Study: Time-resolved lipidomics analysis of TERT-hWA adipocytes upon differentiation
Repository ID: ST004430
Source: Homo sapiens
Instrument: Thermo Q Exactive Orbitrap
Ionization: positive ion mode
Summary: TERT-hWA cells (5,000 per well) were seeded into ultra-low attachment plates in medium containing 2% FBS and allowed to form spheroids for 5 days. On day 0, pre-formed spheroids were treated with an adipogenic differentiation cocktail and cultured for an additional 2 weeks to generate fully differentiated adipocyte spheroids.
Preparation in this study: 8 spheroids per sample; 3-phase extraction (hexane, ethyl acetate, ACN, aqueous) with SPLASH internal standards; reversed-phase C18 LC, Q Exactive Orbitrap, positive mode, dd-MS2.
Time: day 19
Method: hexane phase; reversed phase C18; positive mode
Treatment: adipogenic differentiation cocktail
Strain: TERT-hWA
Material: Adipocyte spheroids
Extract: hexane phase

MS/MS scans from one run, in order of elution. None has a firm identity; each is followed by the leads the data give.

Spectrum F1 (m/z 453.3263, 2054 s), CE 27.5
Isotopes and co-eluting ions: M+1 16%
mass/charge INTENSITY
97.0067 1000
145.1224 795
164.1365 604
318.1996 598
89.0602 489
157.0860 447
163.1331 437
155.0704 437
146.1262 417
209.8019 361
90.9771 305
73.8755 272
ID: Ion formula C22H46NO8+; adduct and structure open. The selected precursor is its M+1 isotope peak.

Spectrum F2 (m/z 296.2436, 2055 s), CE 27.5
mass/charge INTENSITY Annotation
65.9684 1000
101.0603 477 C5H9O2+
59.0501 466 C3H7O+
117.0914 329 C6H13O2+
90.9773 241
87.0446 226 C4H7O2+
101.0966 204 C6H13O+
97.0055 169
97.0087 154
164.9210 144
251.1863 118 C12H27O5+ loss of C2H7N
80.9486 99
82.9456 93
184.0193 93
138.9064 87
89.0604 86 C4H9O2+
117.9242 84
188.1427 84
166.9162 83
53.9947 81
133.9602 81
120.1291 79
137.9317 78
139.9875 75
60.9200 70
ID: Tentative composition C14H34NO5+. The call may need more than this one scan. Confidence 0.82. The spectrum may be mixed.
Candidates for C14H30O5 [M+NH4]+, with the chance of each: 1-[2-[2-[2-(2-ethoxyethoxy)ethoxy]ethoxy]ethoxy]butane, CCCCOCCOCCOCCOCCOCC: 0.35; not listed: 0.65

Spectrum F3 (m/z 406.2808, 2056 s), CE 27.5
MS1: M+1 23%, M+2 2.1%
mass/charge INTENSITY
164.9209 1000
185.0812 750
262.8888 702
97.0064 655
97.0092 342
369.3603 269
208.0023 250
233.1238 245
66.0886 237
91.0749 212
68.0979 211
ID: Tentative composition C20H40NO7+. The call may need more than this one scan. Some main peaks are unassigned, so the spectrum may be mixed.
